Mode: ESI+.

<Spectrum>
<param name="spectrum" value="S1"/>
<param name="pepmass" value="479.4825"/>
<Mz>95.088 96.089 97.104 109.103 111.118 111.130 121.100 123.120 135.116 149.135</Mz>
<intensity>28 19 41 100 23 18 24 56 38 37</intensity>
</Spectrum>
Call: Best ion formula, uncertain: C32H63O2+. A better scan would help confirm this. Some main peaks are unassigned, so the spectrum may be mixed. Eluted at 588 s.

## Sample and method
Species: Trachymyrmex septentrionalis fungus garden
Mass spectrometer: maXis
Preparation in this study: Fungus gardens extracted with dichloromethane:methanol 2:1; UltiMate 3000 UPLC, Kinetex C18 1.7 um 50x2.1 mm column, maXis Q-TOF, ESI positive.
Sample metadata: material: fungus garden; latitude and longitude as deposited: 35.88 N, 78.76 W; method: reverse phase C18, ESI positive, maXis Q-TOF; extract: dichloromethane-methanol 2:1
Project: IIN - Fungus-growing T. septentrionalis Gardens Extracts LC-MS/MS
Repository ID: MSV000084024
